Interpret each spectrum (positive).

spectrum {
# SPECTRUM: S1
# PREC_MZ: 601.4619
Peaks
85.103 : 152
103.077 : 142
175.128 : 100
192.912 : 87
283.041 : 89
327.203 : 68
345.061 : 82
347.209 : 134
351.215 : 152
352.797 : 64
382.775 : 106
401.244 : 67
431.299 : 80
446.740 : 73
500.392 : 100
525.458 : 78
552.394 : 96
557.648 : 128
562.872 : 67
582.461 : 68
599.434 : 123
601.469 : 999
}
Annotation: Ion formula probably C32H66NaO8+. Another ion of the same compound would help confirm this. Elutes at 507 s.

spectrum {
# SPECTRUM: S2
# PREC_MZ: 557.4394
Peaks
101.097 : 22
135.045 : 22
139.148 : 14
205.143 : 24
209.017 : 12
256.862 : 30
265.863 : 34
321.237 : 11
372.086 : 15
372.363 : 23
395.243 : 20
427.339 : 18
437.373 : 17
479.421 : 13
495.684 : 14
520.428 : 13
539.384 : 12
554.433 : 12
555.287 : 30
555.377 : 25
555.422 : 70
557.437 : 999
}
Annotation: Ion formula probably C30H62NaO7+. Another ion of the same compound would help confirm this. Elutes at 508 s.

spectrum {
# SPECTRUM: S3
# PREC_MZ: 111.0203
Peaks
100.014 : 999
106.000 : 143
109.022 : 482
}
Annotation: Ion formula probably C2H8O3P+. Much of the strong signal is not assigned to this ion. Elutes at 509 s.

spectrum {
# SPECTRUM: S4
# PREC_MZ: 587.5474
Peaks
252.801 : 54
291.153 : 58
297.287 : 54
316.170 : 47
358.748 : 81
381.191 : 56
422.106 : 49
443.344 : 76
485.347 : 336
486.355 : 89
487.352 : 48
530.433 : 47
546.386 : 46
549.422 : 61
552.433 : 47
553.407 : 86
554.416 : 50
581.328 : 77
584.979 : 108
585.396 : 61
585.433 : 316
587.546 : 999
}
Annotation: Ion formula C36H72N2NaO2+; adduct and structure open. Another ion of the same compound would help confirm this. Elutes at 511 s.

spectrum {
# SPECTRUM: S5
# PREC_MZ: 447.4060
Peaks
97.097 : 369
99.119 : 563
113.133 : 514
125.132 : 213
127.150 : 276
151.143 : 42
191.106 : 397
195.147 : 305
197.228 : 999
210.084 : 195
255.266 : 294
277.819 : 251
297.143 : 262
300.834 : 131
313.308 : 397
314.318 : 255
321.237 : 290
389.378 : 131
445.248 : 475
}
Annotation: Ion formula probably C26H55O5+. Another ion of the same compound would help confirm this. Elutes at 514 s.

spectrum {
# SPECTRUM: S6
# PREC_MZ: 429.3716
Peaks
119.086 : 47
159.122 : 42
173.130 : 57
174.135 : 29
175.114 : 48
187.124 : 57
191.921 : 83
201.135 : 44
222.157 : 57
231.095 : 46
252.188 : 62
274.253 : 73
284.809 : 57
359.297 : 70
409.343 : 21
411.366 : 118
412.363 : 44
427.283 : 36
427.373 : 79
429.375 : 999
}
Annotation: Ion formula probably C29H49O2+. Elutes at 514 s.

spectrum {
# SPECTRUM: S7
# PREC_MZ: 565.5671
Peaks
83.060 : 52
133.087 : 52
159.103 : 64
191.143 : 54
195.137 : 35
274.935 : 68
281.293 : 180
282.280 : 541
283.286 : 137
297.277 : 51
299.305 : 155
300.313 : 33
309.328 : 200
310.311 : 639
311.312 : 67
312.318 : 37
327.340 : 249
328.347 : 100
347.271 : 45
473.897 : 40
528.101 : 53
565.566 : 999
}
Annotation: Likely N-[2-(hexadecanoylamino)ethyl]octadecanamide, CCCCCCCCCCCCCCCCCC(=O)NCCNC(=O)CCCCCCCCCCCCCCC or a close isomer (C36H72N2O2, [M+H]+). Elutes at 515 s.
Peak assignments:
  m/z 565.566 C36H73N2O2+ (precursor)
  m/z 327.340 C20H43N2O+
  m/z 310.311 C20H40NO+
  m/z 309.328 C20H41N2+
  m/z 299.305 C18H39N2O+
  m/z 297.277 C19H37O2+
  m/z 282.280 C18H36NO+
  m/z 281.293 C18H37N2+
  m/z 195.137 C12H19O2+
  m/z 191.143 C13H19O+
  m/z 83.060 C4H7N2+
Ranked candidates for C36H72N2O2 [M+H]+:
  N-[2-(hexadecanoylamino)ethyl]octadecanamide, CCCCCCCCCCCCCCCCCC(=O)NCCNC(=O)CCCCCCCCCCCCCCC: 0.71
  other: 0.29

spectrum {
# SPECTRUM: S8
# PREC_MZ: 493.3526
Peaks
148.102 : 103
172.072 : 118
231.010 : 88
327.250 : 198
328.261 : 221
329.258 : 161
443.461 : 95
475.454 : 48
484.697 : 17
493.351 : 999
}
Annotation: Ion formula probably C27H50NaO6+. Elutes at 526 s.

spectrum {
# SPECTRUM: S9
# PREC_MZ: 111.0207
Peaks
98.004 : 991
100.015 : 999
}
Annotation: Ion formula probably C2H8O3P+. This scan alone may not settle the call. Elutes at 530 s.

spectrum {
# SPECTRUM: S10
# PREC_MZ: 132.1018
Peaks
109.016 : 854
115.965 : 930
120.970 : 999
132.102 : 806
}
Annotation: Ion formula C6H14NO2+; adduct and structure open. Much of the strong signal is not assigned to this ion. Elutes at 530 s.

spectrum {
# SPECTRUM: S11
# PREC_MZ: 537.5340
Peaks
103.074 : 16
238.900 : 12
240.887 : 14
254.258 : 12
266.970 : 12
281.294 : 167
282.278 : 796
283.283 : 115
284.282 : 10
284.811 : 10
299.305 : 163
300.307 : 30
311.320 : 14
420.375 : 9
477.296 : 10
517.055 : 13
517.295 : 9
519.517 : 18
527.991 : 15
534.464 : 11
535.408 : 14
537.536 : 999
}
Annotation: Tentatively N-[2-(hexadecanoylamino)ethyl]hexadecanamide, CCCCCCCCCCCCCCCC(=O)NCCNC(=O)CCCCCCCCCCCCCCC or a related isomer (C34H68N2O2, [M+H]+). Likely class: Fatty Acyls. Elutes at 532 s.
Peak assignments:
  m/z 537.536 C34H69N2O2+ (precursor)
  m/z 299.305 C18H39N2O+
  m/z 282.278 C18H36NO+
  m/z 281.294 C18H37N2+
Ranked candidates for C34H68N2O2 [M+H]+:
  N-[2-(hexadecanoylamino)ethyl]hexadecanamide, CCCCCCCCCCCCCCCC(=O)NCCNC(=O)CCCCCCCCCCCCCCC: 0.67
  other: 0.33

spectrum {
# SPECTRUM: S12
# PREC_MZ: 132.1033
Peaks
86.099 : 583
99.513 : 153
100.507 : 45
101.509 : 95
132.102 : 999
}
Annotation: Ion formula C6H14NO2+; adduct and structure open. This scan alone may not settle the call. Elutes at 534 s.

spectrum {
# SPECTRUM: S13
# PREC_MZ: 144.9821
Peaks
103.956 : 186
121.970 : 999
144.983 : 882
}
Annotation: Ion formula C5H2N2NaS+; adduct and structure open. This scan alone may not settle the call. Much of the strong signal is not assigned to this ion. Elutes at 535 s.

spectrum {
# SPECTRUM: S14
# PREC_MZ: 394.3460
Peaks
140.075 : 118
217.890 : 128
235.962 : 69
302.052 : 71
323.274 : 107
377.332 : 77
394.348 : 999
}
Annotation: Ion formula C28H44N+; adduct and structure open. This scan alone may not settle the call. Elutes at 540 s.

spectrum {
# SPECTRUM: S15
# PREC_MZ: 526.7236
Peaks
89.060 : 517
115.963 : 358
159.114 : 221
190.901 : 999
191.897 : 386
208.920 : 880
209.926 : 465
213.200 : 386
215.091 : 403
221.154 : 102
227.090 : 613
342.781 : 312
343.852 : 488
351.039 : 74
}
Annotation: Reads as inorganic or metal-containing ion. This scan alone may not settle the call. Elutes at 545 s.

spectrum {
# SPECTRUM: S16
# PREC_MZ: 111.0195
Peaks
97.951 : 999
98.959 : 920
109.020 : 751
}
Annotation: Ion formula probably C2H8O3P+. This scan alone may not settle the call. Elutes at 547 s.

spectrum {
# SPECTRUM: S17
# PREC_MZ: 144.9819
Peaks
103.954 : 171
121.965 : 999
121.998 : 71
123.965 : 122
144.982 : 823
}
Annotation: Reads as inorganic or metal-containing ion. Elutes at 556 s.

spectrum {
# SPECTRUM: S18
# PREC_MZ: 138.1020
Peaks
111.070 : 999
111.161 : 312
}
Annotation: Ion formula probably C7H12N3+. This scan alone may not settle the call. Elutes at 560 s.

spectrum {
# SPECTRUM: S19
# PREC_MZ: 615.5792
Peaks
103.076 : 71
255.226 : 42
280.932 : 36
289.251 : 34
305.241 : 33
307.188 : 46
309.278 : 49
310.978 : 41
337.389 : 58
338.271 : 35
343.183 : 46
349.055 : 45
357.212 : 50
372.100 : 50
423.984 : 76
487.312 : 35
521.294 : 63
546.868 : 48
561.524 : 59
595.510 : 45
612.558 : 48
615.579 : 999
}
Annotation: Ion formula probably C38H76N2NaO2+. Another ion of the same compound would help confirm this. Elutes at 563 s.

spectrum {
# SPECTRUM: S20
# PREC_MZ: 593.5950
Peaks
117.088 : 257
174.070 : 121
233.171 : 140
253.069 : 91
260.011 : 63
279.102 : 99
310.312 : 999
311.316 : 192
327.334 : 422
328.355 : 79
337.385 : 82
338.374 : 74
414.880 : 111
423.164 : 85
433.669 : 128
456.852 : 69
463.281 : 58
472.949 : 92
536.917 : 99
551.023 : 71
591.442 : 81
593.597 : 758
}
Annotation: Ion formula probably C38H77N2O2+. Elutes at 568 s.
Peak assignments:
  m/z 593.597 C38H77N2O2+ (precursor)
  m/z 337.385 C24H49+
  m/z 328.355 C21H46NO+
  m/z 327.334 C20H43N2O+
  m/z 310.312 C20H40NO+
Ranked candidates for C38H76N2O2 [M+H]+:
  CCCCCCCCCCCCCCCCCC(=O)NCCNC(=O)CCCCCCCCCCCCCCCCC: 0.45
  other: 0.55

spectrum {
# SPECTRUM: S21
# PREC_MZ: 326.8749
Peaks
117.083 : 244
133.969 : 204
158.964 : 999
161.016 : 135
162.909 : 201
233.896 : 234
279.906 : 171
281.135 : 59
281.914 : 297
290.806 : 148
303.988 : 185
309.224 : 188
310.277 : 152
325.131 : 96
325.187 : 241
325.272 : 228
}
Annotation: Reads as inorganic or metal-containing ion. This scan alone may not settle the call. Elutes at 572 s.

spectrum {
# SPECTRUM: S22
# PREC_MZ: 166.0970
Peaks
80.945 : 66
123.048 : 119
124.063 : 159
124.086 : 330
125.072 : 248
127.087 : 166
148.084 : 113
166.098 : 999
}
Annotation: Ion formula C8H12N3O+; adduct and structure open. Likely class: Organonitrogen compounds. This scan alone may not settle the call. Elutes at 574 s.
Peak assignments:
  m/z 166.098 C8H12N3O+ (precursor)
  m/z 127.087 C6H11N2O+ (loss of C2HN)
  m/z 125.072 C6H9N2O+ (loss of C2H3N)
  m/z 124.086 C6H10N3+ (loss of C2H2O)

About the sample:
Species: Homo sapiens
MS platform: maXis
Study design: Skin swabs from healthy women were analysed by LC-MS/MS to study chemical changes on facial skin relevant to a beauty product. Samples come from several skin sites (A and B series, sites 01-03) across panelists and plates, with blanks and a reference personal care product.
Method: C18 reverse phase, ESI positive, maXis
Extract: ethanol-water 1:1
Clinical group: healthy
Material: facial skin swab
Title: Shiseido skin samples
